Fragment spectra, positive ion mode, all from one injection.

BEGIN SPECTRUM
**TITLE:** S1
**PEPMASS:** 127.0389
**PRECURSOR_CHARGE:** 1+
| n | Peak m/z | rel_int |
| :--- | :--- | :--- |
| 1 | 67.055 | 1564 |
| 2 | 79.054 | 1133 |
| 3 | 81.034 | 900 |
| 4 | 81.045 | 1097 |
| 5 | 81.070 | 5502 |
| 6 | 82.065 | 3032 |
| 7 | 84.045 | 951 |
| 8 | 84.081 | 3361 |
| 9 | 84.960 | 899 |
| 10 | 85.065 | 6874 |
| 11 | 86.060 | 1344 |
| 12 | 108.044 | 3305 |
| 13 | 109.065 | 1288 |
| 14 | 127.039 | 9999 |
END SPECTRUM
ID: Mass differences fit CH2O2 to 81.034. Fragments with one fitting formula: 81.045 C4H5N2+, 81.034 C5H5O+, 79.054 C6H7+, 67.055 C5H7+. Observed at 1.1 min.

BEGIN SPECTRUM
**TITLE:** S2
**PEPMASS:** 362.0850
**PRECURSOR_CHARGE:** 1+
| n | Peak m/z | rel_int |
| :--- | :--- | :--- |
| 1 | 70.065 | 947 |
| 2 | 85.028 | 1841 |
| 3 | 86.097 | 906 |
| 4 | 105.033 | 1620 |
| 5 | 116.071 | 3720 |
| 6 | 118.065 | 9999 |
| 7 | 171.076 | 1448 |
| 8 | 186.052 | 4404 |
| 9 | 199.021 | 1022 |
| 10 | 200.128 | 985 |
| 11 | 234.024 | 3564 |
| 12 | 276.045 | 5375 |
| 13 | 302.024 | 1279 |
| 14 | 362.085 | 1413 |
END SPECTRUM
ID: Ion C15H17NNaO8+, likely [M+Na]+ of C15H17NO8; structure open. Observed at 1.3 min.
Fragment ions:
- 362.085: precursor
- 234.024: C7H8NO8+
- 199.021: C6H8NaO6+
- 186.052: C9H9NNaO2+
- 118.065: C8H8N+
- 116.071: C5H10NO2+
- 105.033: C7H5O+
- 86.097: C5H12N+
- 85.028: C4H5O2+
- 70.065: C4H8N+

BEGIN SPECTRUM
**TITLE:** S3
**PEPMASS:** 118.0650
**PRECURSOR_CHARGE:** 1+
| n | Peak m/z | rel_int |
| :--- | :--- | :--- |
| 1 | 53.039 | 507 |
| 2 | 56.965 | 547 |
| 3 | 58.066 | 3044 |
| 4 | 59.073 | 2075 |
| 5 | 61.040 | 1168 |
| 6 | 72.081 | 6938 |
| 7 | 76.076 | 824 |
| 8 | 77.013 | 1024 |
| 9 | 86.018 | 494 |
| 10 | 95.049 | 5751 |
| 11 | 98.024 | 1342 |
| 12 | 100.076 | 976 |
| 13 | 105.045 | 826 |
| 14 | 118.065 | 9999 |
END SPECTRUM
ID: Ion formula probably C8H8N+. Observed at 1.2 min.

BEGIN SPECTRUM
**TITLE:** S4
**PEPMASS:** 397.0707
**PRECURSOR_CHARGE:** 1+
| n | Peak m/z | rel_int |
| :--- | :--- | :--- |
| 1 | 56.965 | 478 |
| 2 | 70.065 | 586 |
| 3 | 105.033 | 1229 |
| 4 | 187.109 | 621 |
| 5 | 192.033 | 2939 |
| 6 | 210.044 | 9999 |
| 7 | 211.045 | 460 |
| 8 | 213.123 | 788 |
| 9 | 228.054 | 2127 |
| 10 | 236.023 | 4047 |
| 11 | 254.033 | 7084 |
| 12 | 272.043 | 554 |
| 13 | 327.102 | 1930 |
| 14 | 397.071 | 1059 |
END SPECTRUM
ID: Formula candidates: C16H17N2O8S+ (score 0.19, explains 86%). Fragments with one fitting formula: 70.065 C4H8N+. Observed at 1.2 min.

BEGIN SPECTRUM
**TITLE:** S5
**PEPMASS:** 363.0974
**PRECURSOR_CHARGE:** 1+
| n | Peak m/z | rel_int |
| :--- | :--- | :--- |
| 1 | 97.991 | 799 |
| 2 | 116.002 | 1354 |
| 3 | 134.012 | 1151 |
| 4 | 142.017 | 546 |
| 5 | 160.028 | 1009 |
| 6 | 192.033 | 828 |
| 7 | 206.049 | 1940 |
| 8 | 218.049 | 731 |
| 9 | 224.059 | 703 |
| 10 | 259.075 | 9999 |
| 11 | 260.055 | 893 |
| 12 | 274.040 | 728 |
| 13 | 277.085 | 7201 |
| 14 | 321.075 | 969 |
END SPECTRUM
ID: Probably not a sample metabolite as such: calcium adduct ion, CaC14H19N4O5+. Observed at 1.5 min.

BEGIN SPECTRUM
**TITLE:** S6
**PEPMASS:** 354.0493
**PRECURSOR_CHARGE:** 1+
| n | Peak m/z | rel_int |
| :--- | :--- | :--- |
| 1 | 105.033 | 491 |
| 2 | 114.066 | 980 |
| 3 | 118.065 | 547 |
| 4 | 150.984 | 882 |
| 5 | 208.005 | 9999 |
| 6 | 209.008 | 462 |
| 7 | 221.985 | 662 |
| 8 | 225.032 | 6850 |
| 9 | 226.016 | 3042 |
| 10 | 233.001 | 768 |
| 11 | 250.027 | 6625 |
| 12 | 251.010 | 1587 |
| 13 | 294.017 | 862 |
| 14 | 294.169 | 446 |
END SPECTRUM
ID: Formula candidates: C12H12N5O6S+ (score 0.08, explains 94%). Fragments with one fitting formula: 118.065 C8H8N+, 114.066 C4H8N3O+. Observed at 1.3 min.

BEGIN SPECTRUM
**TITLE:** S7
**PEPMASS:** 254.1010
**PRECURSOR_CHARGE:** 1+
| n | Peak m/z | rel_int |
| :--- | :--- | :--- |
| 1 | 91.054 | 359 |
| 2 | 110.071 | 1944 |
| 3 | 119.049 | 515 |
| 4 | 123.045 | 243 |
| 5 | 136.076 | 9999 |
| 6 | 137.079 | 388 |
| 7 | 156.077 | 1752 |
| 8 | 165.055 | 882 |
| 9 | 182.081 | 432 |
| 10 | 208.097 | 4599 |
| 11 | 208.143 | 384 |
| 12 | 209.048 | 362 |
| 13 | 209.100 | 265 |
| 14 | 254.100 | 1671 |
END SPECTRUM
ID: Ion formula probably C12H16NO5+. A better scan would help confirm this. Observed at 1.3 min.
Possible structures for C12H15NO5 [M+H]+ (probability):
- N-Lactoyl-tyrosine (N-Lac-Tyr), CC(O)C(=O)NC(Cc1ccc(O)cc1)C(=O)O, p=12%
- none of these, p=88%
Fragment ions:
- 254.100: precursor
- 208.097: C11H14NO3+ loss of CH2O2
- 182.081: C9H12NO3+ loss of C3H4O2
- 165.055: C9H9O3+ loss of C3H7NO2
- 136.076: C8H10NO+
- 119.049: C8H7O+

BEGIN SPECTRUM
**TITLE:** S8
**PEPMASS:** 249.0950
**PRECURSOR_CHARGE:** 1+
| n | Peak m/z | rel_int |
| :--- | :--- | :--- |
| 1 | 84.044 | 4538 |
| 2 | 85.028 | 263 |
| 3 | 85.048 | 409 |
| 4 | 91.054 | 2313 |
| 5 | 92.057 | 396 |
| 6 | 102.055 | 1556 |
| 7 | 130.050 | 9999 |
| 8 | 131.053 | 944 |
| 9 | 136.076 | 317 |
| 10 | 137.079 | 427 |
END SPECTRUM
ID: Tentatively N-Phenylacetylglutamic acid, O=C(O)CCC(NC(=O)Cc1ccccc1)C(=O)O or a related isomer (C13H15NO5, [M+H-H2O]+). Class: Carboxylic acids and derivatives. The selected precursor is its M+1 isotope peak. Observed at 1.5 min.

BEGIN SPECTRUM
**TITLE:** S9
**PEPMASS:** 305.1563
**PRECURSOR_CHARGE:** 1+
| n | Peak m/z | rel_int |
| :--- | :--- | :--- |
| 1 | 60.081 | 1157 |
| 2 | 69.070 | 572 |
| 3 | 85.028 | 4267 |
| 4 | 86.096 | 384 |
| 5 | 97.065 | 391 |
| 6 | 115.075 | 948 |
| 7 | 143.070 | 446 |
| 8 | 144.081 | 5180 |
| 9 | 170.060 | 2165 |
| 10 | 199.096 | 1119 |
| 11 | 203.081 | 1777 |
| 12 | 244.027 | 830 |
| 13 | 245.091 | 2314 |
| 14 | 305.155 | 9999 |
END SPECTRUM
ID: Ion formula C12H26NaO7+; adduct and structure open. This ion alone may not settle the call. Observed at 1.4 min.

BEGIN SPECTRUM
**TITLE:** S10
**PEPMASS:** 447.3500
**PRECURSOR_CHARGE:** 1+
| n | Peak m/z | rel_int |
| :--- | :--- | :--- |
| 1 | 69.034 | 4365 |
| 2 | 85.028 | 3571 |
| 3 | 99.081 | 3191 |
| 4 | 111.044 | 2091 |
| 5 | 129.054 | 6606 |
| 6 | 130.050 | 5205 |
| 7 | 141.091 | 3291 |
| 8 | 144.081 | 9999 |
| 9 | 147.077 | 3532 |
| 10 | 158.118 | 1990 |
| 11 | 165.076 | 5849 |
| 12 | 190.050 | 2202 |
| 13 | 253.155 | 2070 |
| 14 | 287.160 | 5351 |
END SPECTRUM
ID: Fragments with one fitting formula: 158.118 C8H16NO2+, 147.077 C5H11N2O3+, 144.081 C10H10N+, 141.091 C8H13O2+, 130.050 C5H8NO3+, 129.054 C6H9O3+, 111.044 C6H7O2+, 99.081 C6H11O+, 85.028 C4H5O2+, 69.034 C4H5O+. Observed at 1.3 min.

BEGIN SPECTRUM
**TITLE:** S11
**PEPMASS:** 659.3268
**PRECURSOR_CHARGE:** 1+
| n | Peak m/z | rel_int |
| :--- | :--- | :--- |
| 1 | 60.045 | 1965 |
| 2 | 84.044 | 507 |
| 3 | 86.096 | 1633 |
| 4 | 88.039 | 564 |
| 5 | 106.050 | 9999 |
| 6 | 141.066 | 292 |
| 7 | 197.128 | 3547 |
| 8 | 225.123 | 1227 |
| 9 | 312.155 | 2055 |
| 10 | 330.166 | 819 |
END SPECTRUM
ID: Ion formula probably C28H47N6O12+. A better scan would help confirm this. Observed at 1.1 min.
Possible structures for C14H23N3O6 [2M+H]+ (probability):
- CC(C)CC(NC(=O)C1CCC(=O)N1)C(=O)NC(CO)C(=O)O (in silico), p=14%
- none of these, p=86%
Fragment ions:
- 330.166: C14H24N3O6+
- 312.155: C14H22N3O5+
- 225.123: C11H17N2O3+
- 197.128: C10H17N2O2+
- 106.050: C3H8NO3+
- 88.039: C3H6NO2+
- 86.096: C5H12N+
- 84.044: C4H6NO+
- 60.045: C2H6NO+

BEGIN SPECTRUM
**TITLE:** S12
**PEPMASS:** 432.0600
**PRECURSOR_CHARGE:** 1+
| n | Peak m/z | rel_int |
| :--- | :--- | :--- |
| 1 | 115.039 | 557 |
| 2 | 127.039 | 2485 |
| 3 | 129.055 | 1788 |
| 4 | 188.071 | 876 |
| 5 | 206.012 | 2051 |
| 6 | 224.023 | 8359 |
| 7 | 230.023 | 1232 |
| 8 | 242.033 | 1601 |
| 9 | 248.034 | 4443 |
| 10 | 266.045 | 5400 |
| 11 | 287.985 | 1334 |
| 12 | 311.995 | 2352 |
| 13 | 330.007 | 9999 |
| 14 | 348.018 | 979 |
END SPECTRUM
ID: Fragments with one fitting formula: 129.055 C6H9O3+, 127.039 C6H7O3+, 115.039 C5H7O3+. Observed at 1.0 min.

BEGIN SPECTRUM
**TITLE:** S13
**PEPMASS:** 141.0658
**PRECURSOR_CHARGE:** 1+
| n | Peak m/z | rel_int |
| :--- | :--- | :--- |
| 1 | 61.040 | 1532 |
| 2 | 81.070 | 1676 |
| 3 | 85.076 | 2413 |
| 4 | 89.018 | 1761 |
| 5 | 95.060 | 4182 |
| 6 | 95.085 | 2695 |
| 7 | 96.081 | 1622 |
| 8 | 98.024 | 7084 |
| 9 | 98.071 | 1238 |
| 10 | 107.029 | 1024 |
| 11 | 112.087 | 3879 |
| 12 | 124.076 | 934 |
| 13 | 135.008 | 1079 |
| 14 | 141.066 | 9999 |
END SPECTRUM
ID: Ion C6H9N2O2+, likely [M+H]+ of C6H8N2O2; structure open. Observed at 1.2 min.
Fragment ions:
- 141.066: precursor
- 98.024: C4H4NO2+ loss of C2H5N
- 95.060: C5H7N2+ loss of CH2O2
- 85.076: C4H9N2+ loss of C2O2

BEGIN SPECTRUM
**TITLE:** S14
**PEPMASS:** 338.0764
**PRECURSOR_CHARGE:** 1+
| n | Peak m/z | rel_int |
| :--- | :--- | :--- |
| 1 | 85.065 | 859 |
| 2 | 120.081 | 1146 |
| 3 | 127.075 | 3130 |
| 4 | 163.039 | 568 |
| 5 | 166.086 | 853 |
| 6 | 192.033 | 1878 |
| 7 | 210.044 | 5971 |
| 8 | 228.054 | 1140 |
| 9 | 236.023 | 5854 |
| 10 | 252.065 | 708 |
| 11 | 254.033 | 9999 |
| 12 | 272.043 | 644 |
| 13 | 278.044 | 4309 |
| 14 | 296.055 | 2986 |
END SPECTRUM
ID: Fragments with one fitting formula: 127.075 C7H11O2+, 120.081 C8H10N+, 85.065 C5H9O+. Observed at 1.2 min.

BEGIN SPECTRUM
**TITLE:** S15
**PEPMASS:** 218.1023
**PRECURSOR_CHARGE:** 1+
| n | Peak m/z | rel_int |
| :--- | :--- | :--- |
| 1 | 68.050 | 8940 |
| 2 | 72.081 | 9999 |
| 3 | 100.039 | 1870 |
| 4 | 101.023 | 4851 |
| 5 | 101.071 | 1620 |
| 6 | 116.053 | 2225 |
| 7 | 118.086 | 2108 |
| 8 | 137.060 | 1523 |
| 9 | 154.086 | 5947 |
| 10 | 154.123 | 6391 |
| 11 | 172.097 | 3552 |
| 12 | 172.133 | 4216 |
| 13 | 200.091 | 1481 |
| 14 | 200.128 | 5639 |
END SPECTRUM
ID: [M+H]+ of C9H15NO5; best candidate, uncertain: 2-(3-carboxypropanoylamino)-3-methylbutanoic acid, CC(C)C(NC(=O)CCC(=O)O)C(=O)O. Class: Carboxylic acids and derivatives. Observed at 1.0 min.
Possible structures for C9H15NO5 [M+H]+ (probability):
- 2-(3-carboxypropanoylamino)-3-methylbutanoic acid, CC(C)C(NC(=O)CCC(=O)O)C(=O)O, p=67%
- N-(3-carboxypropanoyl)-norvaline, CCCC(NC(=O)CCC(=O)O)C(=O)O, p=4%
- none of these, p=29%
Fragment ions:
- 200.091: C9H14NO4+ loss of H2O
- 172.097: C8H14NO3+ loss of CH2O2
- 154.086: C8H12NO2+ loss of CH2O2 + H2O
- 137.060: C8H9O2+ loss of CH7NO3
- 118.086: C5H12NO2+
- 101.023: C4H5O3+
- 100.039: C4H6NO2+
- 72.081: C4H10N+
- 68.050: C4H6N+

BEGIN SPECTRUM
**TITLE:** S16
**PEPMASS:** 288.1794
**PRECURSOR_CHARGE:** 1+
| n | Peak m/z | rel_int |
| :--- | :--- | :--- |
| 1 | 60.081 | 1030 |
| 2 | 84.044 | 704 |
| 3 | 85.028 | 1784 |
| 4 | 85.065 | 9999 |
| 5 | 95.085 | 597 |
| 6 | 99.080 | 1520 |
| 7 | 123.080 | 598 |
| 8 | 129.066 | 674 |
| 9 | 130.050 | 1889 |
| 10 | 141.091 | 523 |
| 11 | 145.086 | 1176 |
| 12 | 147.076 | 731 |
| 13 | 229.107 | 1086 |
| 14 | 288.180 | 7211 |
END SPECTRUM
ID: Ion C14H26NO5+, likely [M+H]+ of C14H25NO5; structure open. Observed at 1.3 min.
Possible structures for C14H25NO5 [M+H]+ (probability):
- C[N+](C)(C)CC(CC(=O)[O-])OC(=O)CC1CCCCO1 (in silico), p=9%
- none of these, p=91%
Fragment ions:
- 288.180: precursor
- 229.107: C11H17O5+ loss of C3H9N
- 145.086: C7H13O3+
- 141.091: C8H13O2+
- 130.050: C5H8NO3+
- 123.080: C8H11O+
- 99.080: C6H11O+
- 95.085: C7H11+
- 85.065: C5H9O+
- 85.028: C4H5O2+
- 84.044: C4H6NO+
- 60.081: C3H10N+

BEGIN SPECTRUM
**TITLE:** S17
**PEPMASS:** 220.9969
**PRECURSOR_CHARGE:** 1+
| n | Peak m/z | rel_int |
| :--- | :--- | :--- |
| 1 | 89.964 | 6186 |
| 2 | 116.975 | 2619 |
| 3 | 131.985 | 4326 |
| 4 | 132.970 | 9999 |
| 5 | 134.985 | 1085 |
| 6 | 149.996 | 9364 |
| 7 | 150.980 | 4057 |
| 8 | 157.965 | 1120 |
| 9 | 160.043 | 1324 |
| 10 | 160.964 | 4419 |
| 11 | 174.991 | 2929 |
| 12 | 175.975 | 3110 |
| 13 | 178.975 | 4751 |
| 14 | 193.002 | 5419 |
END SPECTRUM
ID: Likely inorganic or metal-containing ion. Observed at 1.1 min.

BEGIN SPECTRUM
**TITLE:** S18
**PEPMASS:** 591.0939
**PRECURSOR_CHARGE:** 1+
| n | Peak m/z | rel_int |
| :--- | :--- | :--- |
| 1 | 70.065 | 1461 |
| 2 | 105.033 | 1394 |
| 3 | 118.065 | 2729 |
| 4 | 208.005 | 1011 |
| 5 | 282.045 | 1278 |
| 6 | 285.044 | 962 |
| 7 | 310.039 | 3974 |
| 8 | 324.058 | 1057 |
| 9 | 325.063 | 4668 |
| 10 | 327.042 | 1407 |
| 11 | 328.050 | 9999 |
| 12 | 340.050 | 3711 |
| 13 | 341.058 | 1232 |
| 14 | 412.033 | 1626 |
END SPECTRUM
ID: Fragments with one fitting formula: 118.065 C8H8N+, 70.065 C4H8N+. Observed at 1.3 min.

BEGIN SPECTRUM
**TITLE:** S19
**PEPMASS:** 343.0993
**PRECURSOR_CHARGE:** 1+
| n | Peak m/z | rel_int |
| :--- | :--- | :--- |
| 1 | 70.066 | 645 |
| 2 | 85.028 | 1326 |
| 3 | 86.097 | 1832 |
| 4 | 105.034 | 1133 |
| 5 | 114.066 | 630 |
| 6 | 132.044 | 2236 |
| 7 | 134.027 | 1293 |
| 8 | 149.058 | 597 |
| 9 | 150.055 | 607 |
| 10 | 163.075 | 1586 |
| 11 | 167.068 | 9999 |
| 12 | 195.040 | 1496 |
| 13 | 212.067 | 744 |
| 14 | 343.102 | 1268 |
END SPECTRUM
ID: Mass differences fit C6H8O6 to 167.068. Fragments with one fitting formula: 86.097 C5H12N+, 85.028 C4H5O2+, 70.066 C4H8N+. Commonly read as 86.097 (leucine or isoleucine immonium), though other structures fit. Observed at 1.0 min.

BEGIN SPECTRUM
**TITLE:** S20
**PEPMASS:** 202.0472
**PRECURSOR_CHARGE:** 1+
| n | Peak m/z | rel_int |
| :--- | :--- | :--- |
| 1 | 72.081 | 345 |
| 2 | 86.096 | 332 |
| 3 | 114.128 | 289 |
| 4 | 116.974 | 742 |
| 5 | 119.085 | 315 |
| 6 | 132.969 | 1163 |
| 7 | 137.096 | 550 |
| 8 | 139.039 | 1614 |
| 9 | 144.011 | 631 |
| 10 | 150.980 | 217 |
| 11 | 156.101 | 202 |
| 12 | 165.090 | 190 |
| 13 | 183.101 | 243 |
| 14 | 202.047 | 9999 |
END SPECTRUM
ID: Ion formula C9H9NNaO3+; adduct and structure open. This ion alone may not settle the call. Observed at 1.3 min.

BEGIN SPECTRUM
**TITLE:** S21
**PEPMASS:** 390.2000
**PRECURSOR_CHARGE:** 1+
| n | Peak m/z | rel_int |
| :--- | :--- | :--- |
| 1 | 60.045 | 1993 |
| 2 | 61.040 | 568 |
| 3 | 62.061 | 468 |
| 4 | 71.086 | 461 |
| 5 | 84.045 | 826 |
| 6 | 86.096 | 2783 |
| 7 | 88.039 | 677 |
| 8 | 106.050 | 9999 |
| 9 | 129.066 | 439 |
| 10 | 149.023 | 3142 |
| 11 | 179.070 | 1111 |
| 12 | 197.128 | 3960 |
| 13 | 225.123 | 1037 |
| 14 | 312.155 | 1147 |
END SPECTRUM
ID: Mass differences fit C6H6 to 312.155. Fragments with one fitting formula: 106.050 C3H8NO3+, 88.039 C3H6NO2+, 86.096 C5H12N+, 84.045 C4H6NO+, 60.045 C2H6NO+. Commonly read as 86.096 (leucine or isoleucine immonium), though other structures fit. Observed at 1.1 min.

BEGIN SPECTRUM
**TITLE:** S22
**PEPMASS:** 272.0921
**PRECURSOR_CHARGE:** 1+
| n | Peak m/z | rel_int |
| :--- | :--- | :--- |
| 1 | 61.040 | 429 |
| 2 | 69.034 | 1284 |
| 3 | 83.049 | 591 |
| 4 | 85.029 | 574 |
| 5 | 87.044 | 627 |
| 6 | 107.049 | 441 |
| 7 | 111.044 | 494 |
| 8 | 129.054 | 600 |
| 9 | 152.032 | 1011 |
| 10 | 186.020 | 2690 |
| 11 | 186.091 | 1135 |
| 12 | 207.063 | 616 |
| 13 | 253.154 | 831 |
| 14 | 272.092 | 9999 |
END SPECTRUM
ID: Ion C10H19NNaO4S+, likely [M+Na]+ of C10H19NO4S; structure open. A better scan would help confirm this. Observed at 1.3 min.
Possible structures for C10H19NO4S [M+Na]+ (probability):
- N-acetylfelinine*, CC(=O)NC(CSC(C)(C)CCO)C(=O)O, p=28%
- CCCCC(O)SCC(NC(C)=O)C(=O)O (in silico), p=3%
- none of these, p=69%
Fragment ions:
- 272.092: precursor
- 186.091: C7H17NNaOS+ loss of C3H2O3
- 186.020: C5H9NNaO3S+ loss of C5H10O
- 152.032: C5H7NNaO3+
- 129.054: C6H9O3+
- 111.044: C6H7O2+
- 107.049: C7H7O+
- 87.044: C4H7O2+
- 85.029: C4H5O2+
- 83.049: C5H7O+
- 69.034: C4H5O+

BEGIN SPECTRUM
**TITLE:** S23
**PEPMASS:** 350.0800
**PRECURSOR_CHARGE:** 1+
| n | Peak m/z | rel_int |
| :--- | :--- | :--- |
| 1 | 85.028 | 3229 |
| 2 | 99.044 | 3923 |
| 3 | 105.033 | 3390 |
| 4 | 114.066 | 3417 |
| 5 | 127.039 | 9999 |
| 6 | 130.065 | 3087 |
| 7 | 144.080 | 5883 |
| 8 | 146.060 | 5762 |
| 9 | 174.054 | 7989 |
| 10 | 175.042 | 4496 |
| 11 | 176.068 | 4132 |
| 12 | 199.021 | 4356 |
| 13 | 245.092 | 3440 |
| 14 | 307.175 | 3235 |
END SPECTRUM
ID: Fragments with one fitting formula: 144.080 C10H10N+, 130.065 C9H8N+, 114.066 C4H8N3O+, 99.044 C5H7O2+, 85.028 C4H5O2+. Commonly read as 130.065 (indole methylene), though other structures fit. Observed at 1.3 min.

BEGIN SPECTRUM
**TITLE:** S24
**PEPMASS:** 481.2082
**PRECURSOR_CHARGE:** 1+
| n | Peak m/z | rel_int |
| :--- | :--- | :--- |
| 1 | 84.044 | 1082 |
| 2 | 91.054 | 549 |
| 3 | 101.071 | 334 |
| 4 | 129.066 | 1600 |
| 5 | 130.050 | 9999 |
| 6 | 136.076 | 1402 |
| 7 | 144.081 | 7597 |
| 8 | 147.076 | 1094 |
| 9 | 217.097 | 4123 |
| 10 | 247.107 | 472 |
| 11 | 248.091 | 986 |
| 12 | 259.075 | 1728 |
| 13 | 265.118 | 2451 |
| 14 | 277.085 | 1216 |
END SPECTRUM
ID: Formula candidates: C25H29N4O6+ (score 0.13, explains 93%). Fragments with one fitting formula: 147.076 C5H11N2O3+, 144.081 C10H10N+, 136.076 C8H10NO+, 130.050 C5H8NO3+, 129.066 C5H9N2O2+, 91.054 C7H7+, 84.044 C4H6NO+. Observed at 1.5 min.

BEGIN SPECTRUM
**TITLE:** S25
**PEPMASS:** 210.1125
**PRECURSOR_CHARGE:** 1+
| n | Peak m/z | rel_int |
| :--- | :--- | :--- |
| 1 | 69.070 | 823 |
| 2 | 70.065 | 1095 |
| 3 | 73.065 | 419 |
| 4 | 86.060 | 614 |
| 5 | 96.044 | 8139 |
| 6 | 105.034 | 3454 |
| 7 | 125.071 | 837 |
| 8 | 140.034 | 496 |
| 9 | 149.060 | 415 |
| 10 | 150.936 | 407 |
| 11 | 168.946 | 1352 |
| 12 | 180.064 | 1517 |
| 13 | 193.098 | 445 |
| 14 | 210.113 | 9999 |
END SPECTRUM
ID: Ion C11H16NO3+, likely [M+H]+ of C11H15NO3; structure open. Observed at 1.1 min.
Fragment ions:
- 210.113: precursor
- 149.060: C9H9O2+ loss of C2H7NO
- 140.034: C6H6NO3+ loss of C5H10
- 105.034: C7H5O+
- 96.044: C5H6NO+
- 86.060: C4H8NO+
- 73.065: C4H9O+
- 70.065: C4H8N+
- 69.070: C5H9+

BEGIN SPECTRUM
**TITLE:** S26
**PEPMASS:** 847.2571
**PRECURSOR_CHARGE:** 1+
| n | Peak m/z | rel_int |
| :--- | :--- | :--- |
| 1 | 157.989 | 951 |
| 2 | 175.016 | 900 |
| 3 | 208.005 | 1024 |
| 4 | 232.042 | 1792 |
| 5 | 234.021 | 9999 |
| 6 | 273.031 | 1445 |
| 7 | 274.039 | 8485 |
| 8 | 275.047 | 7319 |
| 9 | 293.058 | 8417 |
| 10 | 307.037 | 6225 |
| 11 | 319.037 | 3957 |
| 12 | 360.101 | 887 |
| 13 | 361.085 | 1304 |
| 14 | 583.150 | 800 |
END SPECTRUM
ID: Tentatively N6-Threonylcarbamoyladenosine, CC(O)C(NC(=O)Nc1ncnc2c1ncn2C1OC(CO)C(O)C1O)C(=O)O or a related isomer (C15H20N6O8, [2M+Na]+). This ion alone may not settle the call. Observed at 1.5 min.

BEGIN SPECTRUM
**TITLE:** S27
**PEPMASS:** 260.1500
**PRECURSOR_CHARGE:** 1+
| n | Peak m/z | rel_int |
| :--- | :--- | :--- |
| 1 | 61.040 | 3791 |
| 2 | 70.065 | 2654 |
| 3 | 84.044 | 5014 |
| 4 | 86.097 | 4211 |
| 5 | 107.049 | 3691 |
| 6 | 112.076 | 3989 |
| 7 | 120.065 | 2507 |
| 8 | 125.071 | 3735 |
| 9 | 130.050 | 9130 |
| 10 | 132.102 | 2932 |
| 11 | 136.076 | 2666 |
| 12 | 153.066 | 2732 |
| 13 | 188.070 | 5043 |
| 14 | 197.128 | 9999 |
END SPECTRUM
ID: Ion formula probably C12H22NO5+. A better scan would help confirm this. Observed at 1.2 min.
Fragment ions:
- 136.076: C8H10NO+
- 132.102: C6H14NO2+
- 130.050: C5H8NO3+
- 120.065: C4H10NO3+
- 112.076: C6H10NO+
- 107.049: C7H7O+
- 86.097: C5H12N+
- 84.044: C4H6NO+
- 70.065: C4H8N+

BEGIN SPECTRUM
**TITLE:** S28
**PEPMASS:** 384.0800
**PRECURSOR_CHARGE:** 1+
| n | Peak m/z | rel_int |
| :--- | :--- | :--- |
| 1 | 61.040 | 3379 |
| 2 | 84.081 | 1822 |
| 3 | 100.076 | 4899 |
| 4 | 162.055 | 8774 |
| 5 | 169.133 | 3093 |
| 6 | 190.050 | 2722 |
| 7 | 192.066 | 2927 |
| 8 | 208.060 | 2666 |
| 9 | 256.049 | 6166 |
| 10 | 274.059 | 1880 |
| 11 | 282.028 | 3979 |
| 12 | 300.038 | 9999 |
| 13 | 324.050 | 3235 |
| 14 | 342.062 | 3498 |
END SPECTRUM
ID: Formula candidates: C11H19N3O10P+ (score 0.54, explains 82%). Top candidate: [M+H]+ of C11H18N3O10P. Under C11H19N3O10P+: assigned ions: 300.038 C10H11N3O6P+, 282.028 C10H9N3O5P+, 274.059 C9H13N3O5P+, 256.049 C9H11N3O4P+, 208.060 C10H10NO4+, 192.066 C10H10NO3+, 190.050 C10H8NO3+, 169.133 C9H17N2O+, 162.055 C9H8NO2+, 100.076 C5H10NO+, 84.081 C5H10N+. Observed at 1.0 min.

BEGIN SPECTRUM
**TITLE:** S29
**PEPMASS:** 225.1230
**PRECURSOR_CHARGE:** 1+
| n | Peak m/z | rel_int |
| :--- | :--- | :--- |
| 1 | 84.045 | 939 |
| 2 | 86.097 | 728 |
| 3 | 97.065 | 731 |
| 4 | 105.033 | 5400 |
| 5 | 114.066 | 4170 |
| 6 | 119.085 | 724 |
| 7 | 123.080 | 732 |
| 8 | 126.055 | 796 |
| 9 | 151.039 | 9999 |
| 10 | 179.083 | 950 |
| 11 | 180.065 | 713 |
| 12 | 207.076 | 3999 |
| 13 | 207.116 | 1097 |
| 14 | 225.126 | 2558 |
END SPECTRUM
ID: Ion C11H17N2O3+, likely [M+H]+ of C11H16N2O3; structure open. Observed at 1.3 min.
Possible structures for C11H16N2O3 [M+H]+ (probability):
- Butalbital, C=CCC1(CC(C)C)C(=O)NC(=O)NC1=O, p=12%
- Vinbarbital, CCC=C(C)C1(CC)C(=O)NC(=O)NC1=O, p=9%
- Talbutal, C=CCC1(C(C)CC)C(=O)NC(=O)NC1=O, p=3%
- none of these, p=76%
Fragment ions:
- 225.126: precursor
- 180.065: C9H10NO3+ loss of C2H7N
- 151.039: C8H7O3+ loss of C3H10N2
- 126.055: C6H8NO2+ loss of C5H9NO
- 123.080: C8H11O+
- 119.085: C9H11+
- 105.033: C7H5O+
- 97.065: C6H9O+
- 86.097: C5H12N+
- 84.045: C4H6NO+

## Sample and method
Organism or sample type: Homo sapiens
Acquired on: Q Exactive
Preparation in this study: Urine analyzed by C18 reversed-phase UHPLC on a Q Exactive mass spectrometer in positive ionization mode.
Method: C18 RP-UHPLC positive mode, Q Exactive
Material: urine
Clinical group: healthy
Project: SEED Grants - - Urine
